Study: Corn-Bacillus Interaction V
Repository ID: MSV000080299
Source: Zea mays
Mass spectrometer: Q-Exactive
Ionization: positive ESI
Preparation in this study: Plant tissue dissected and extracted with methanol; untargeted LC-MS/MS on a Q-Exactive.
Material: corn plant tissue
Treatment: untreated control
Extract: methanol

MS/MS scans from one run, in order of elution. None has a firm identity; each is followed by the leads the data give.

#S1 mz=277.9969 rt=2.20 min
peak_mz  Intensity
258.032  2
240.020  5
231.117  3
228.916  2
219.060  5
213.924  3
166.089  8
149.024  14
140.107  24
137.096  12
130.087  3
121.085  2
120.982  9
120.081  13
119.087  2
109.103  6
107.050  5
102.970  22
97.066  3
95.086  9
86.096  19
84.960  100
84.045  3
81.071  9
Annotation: No formula scored well. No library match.

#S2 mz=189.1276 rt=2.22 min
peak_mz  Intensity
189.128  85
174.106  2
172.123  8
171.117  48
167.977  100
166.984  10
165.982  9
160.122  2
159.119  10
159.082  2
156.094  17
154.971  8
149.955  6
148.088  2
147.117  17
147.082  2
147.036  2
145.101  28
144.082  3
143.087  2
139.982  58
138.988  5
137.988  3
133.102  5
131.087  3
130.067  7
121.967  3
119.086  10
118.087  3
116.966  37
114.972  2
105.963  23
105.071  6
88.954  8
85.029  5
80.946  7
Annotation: Tentative composition C13H17O+. May be an in-source fragment. Some main peaks are unassigned, so the spectrum may be mixed.

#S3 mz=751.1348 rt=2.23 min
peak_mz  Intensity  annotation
418.091  6
417.082  32  C20H17O10+
288.058  18
287.055  100  C15H11O6+
287.026  5  C7H11O12+
153.020  2
137.024  2
127.039  12  C6H7O3+
109.030  5
81.034  4
Annotation: Tentative composition C32H31O21+. (p = 0.51)

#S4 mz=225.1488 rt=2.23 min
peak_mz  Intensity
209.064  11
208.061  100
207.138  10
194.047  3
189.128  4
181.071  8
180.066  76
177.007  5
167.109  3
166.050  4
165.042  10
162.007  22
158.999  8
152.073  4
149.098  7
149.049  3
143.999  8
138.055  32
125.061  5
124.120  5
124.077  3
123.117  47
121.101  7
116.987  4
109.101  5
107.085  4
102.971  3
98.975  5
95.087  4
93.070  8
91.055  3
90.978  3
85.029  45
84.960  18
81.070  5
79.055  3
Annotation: C13H21O3+; most likely C13H20O3 as [M+H]+. No structure assigned. Some main peaks are unassigned, so the spectrum may be mixed.

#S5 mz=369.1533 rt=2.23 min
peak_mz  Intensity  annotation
369.152  63  C16H26NaO8+ (precursor)
235.100  2
208.103  11
207.099  100  C10H16NaO3+
207.072  4
193.086  15  C11H13O3+
189.089  5  C10H14NaO2+
187.078  2
186.048  3
185.042  41  C6H10NaO5+
177.057  4
167.072  2
163.041  3
147.045  2
141.018  5  C6H5O4+
137.060  4  C8H9O2+
124.087  5
113.024  4
97.028  4
92.059  3
91.054  40  C7H7+
85.029  9  C4H5O2+
Annotation: C16H26NaO8+; most likely C16H26O8 as [M+Na]+. No structure assigned. (p = 0.71)

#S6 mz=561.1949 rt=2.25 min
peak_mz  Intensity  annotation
561.195  100  C26H34NaO12+ (precursor)
399.149  2
381.130  1  C20H22NaO6+
365.124  1  C18H21O8+
352.129  1
351.122  2  C19H20NaO5+
287.059  2
232.070  3  C11H13NaO4+•
203.071  1  C12H11O3+
203.056  10  C8H11O6+
202.060  10  C10H11NaO3+•
201.040  4  C8H9O6+
185.042  7  C6H10NaO5+
167.033  1  C8H7O4+
157.049  1  C7H9O4+
147.045  1
113.021  3  C3H6NaO3+
112.014  1
96.019  1
95.011  3  C3H4NaO2+
83.011  1  C2H4NaO2+
Annotation: [M+Na]+ of C26H34O12; a weak lead is COc1cc(C(OC2OC(CO)C(O)C(O)C2O)C(CO)Oc2ccc(C=CCO)cc2OC)ccc1O or something close to it. Class: Organooxygen compounds. (p = 0.53).
Structure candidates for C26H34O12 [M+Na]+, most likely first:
- COc1cc(C(OC2OC(CO)C(O)C(O)C2O)C(CO)Oc2ccc(C=CCO)cc2OC)ccc1O 23%
- COc1ccc(C(OC2OC(CO)C(O)C(O)C2O)C(CO)Oc2ccc(C=CCO)cc2OC)cc1O 10%
- Citrusin A, COc1cc(C=CCO)ccc1OC(CO)C(O)c1ccc(OC2OC(CO)C(O)C(O)C2O)c(OC)c1 6%
- COc1cc(C(O)C(COC2OC(CO)C(O)C(O)C2O)Oc2ccc(C=CCO)cc2OC)ccc1O 5%
- not listed 56%

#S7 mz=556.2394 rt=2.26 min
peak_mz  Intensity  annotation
447.353  5
341.145  18  C13H25O10+
320.091  5
311.132  13
310.120  11
309.112  22
309.040  11
279.103  5
251.110  6
217.088  6
209.081  24  C11H13O4+
205.086  22  C12H13O3+
193.089  14  C14H11N+•
187.078  21
181.088  5
179.070  27  C10H11O3+
177.056  5
175.075  28  C11H11O2+
165.056  6
163.076  25  C10H11O2+
163.041  17
162.068  15  C10H10O2+•
161.060  40  C10H9O2+
151.075  38  C9H11O2+
149.062  16
147.044  25  C9H7O2+
138.064  9
137.060  100  C8H9O2+
133.066  6  C9H9O+
131.051  19
121.065  5  C8H9O+
119.049  38  C8H7O+
105.071  5  C8H9+
91.055  12  C7H7+
85.029  11  C4H5O2+
84.082  5
Annotation: [M+NH4]+ of C26H34O12; a weak lead is COc1cc(C(OC2OC(CO)C(O)C(O)C2O)C(CO)Oc2ccc(C=CCO)cc2OC)ccc1O or something close to it. (p = 0.52).
Structure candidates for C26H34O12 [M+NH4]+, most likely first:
- Citrusin A, COc1cc(C=CCO)ccc1OC(CO)C(O)c1ccc(OC2OC(CO)C(O)C(O)C2O)c(OC)c1 30%
- COc1ccc(C(OC2OC(CO)C(O)C(O)C2O)C(CO)Oc2ccc(C=CCO)cc2OC)cc1O 13%
- COc1cc(C(OC2OC(CO)C(O)C(O)C2O)C(CO)Oc2ccc(C=CCO)cc2OC)ccc1O 11%
- COc1cc(C(O)C(CO)Oc2ccc(C=CCOC3OC(CO)C(O)C(O)C3O)cc2OC)ccc1O 7%
- COc1cc(C(O)C(COC2OC(CO)C(O)C(O)C2O)Oc2ccc(C=CCO)cc2OC)ccc1O 7%
- not listed 32%

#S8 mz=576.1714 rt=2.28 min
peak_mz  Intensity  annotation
460.131  3
431.115  4
430.114  17  C21H20NO9+
414.987  3
412.108  2
395.087  3
394.098  3
369.080  5
368.077  20  C19H14NO7+
345.067  4  C10H17O13+
336.031  3
335.022  19
330.075  3
329.066  12  C17H13O7+
327.049  9  C17H11O7+
317.011  11
315.070  17
314.065  100  C16H12NO6+
314.015  3
311.060  3
305.017  3
300.063  4
299.054  17  C16H11O6+
163.039  4  C9H7O3+
86.060  15  C4H8NO+
85.029  11  C4H5O2+
Annotation: Tentative composition C27H30NO13+. This scan alone may not settle the call. (p = 0.68)

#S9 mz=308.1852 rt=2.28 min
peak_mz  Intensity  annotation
308.185  100  C17H26NO4+ (precursor)
292.121  3
291.159  13  C17H23O4+
290.179  3
287.058  4
282.098  3
281.092  40
273.148  16  C17H21O3+
268.016  7
255.142  7
253.100  3
196.099  3
179.072  3
177.093  3
177.057  10
175.076  5  C11H11O2+
173.061  3
165.055  12  C9H9O3+
164.081  2
163.075  21  C10H11O2+
163.040  3
158.998  3
150.065  3
149.060  52  C9H9O2+
147.046  7
137.061  8
131.051  7
130.088  6
123.045  3
95.086  3  C7H11+
93.071  2  C7H9+
86.097  4  C5H12N+
85.029  8  C4H5O2+
84.961  6
84.045  4  C4H6NO+
83.086  2  C6H11+
Annotation: Composition C17H26NO4+; not identified further. This scan alone may not settle the call. (p = 0.92)

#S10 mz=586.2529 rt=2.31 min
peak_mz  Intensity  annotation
569.141  5
447.357  5
228.135  6
227.132  40
210.088  12
209.122  4
209.085  100  C14H11NO+•
209.063  8
193.089  8
191.110  12
191.073  17  C14H9N+•
182.091  3
181.124  3
181.089  28  C13H11N+•
178.060  3
177.058  31  C13H7N+•
163.114  7
161.062  11
153.093  12
150.066  5
149.062  38
147.046  3
137.062  2
133.066  2
133.030  2
125.061  5
121.067  16
111.045  2
106.043  6
105.071  2
93.035  11
85.029  3
Annotation: Tentative composition C27H40NO13+. This scan alone may not settle the call. (p = 0.72)

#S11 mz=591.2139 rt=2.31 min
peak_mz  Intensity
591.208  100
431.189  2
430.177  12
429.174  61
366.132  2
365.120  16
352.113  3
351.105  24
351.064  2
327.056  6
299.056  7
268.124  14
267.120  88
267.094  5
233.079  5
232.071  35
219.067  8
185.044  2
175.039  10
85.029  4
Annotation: Formula candidates: C30H36N2NaO7S+ 0.10. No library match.

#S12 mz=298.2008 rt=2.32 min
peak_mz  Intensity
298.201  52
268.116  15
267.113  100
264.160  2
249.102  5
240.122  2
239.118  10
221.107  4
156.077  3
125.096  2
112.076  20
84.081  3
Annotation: Tentative composition C16H28NO4+. This scan alone may not settle the call. Some main peaks are unassigned, so the spectrum may be mixed.

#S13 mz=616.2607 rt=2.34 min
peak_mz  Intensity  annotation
590.891  2
471.099  9
455.292  3
453.086  4
437.090  2
407.207  7  C22H31O7+
342.205  2
245.153  8  C16H21O2+
211.146  4
210.085  12
209.081  100  C11H13O4+
193.086  21  C11H13O3+
192.076  3
191.070  19  C11H11O3+
183.152  7
181.086  22  C10H13O3+
177.057  20  C13H7N+•
163.042  3
161.060  27  C10H9O2+
153.093  10
153.056  3
149.060  27  C9H9O2+
133.066  2
125.061  3
121.066  12
112.020  2
106.042  3
93.034  10  C6H5O+
85.029  3
Annotation: [M+NH4]+ of C28H38O14; a weak lead is COc1cc(C=CCO)cc(OC)c1OC(CO)C(O)c1cc(OC)c(OC2OC(CO)C(O)C(O)C2O)c(OC)c1 or something close to it. Class: Lignan glycosides. (p = 0.52).
Structure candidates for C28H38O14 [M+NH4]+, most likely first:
- COc1cc(C=CCO)cc(OC)c1OC(CO)C(O)c1cc(OC)c(OC2OC(CO)C(O)C(O)C2O)c(OC)c1 11%
- COc1cc(C(O)C(COC2OC(CO)C(O)C(O)C2O)Oc2c(OC)cc(C=CCO)cc2OC)cc(OC)c1O 9%
- COc1cc(C(O)C(CO)Oc2c(OC)cc(C=CCOC3OC(CO)C(O)C(O)C3O)cc2OC)cc(OC)c1O 4%
- COc1cc(C(O)C(COC2C(O)OC(CO)C(O)C2O)Oc2c(OC)cc(C=CCO)cc2OC)cc(OC)c1O 3%
- not listed 73%

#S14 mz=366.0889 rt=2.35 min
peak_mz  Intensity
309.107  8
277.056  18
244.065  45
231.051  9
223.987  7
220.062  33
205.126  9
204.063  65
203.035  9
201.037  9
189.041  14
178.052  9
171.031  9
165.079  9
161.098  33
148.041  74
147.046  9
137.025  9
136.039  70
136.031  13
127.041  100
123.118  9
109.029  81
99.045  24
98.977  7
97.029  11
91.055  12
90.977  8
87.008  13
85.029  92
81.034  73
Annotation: Small ions: 109.029 C6H5O2+, 99.045 C5H7O2+, 97.029 C5H5O2+, 91.055 C7H7+, 87.008 C3H3O3+, 85.029 C4H5O2+. No formula scored well. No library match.

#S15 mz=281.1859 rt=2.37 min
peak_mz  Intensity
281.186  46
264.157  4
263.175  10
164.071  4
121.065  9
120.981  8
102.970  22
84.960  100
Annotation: Composition C15H25N2O3+; not identified further. This scan alone may not settle the call. Some main peaks are unassigned, so the spectrum may be mixed.

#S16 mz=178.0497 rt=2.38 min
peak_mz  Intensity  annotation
178.050  50  C9H8NO3+ (precursor)
165.042  40  C8H7NO3+•
164.034  5  C8H6NO3+
161.096  8
152.071  2
151.058  11
150.055  100  C8H8NO2+
150.019  4
149.047  9
146.032  2
145.029  10
141.055  3
138.055  6
136.039  3
135.032  8
122.060  13  C7H8NO+
120.052  4
119.085  3
119.049  52  C8H7O+
117.034  4
110.060  3
95.049  10  C6H7O+
91.054  16  C7H7+
88.022  2
Annotation: Composition C9H8NO3+; not identified further. This scan alone may not settle the call. (p = 0.91)
